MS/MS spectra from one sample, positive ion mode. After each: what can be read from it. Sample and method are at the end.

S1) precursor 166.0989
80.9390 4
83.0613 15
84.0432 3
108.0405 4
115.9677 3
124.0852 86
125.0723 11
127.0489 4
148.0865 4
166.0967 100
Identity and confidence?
Small ions: 125.0723 C6H9N2O+, 83.0613 C4H7N2+. Formula: undetermined. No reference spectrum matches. Retention time: 9.5 min.

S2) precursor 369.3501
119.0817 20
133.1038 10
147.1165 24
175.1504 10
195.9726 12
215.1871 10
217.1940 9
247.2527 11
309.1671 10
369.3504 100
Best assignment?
Composition C27H45+; not identified further. A better scan would help confirm this. Retention time: 9.5 min.

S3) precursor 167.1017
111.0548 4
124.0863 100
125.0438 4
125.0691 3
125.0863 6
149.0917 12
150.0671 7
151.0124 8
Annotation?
C8H12N3O+; most likely C8H11N3O as [M+H]+. No structure assigned. What was isolated is the M+1 isotope of that ion. Retention time: 9.5 min.

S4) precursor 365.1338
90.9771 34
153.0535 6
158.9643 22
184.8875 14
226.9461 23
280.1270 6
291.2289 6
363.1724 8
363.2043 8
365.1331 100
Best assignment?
Ion formula probably C20H22NaO5+. A better scan would help confirm this. Retention time: 9.5 min.

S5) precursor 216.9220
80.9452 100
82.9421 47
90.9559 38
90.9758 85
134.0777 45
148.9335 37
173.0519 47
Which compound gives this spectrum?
Likely salt cluster ion: C2O2ClF3Na3+. Retention time: 9.6 min.

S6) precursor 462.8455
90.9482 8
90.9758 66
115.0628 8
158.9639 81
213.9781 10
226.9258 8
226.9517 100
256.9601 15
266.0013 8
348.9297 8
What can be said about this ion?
Likely inorganic or metal-containing ion. A better scan would help confirm this. Retention time: 9.6 min.

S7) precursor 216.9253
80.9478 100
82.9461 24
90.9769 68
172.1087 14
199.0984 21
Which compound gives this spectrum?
Likely salt cluster ion: C2O2ClF3Na3+. A better scan would help confirm this. Retention time: 9.6 min.

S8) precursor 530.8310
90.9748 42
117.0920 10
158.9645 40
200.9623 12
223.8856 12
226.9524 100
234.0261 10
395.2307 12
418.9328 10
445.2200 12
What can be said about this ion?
Ion formula probably C14H8Cl4NaO8S2+. Retention time: 9.7 min.
Peak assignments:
  158.9645 = C4H5ClNaOS+

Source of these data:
Organism or sample type: Homo sapiens
Acquired on: impact
Run details: time: day 24; extract: ethanol-water (9:1); clinical group: healthy; material: feces; method: C18 reverse phase, ESI positive, Maxis Impact HD
Project: Malawi Legume Study
Accession: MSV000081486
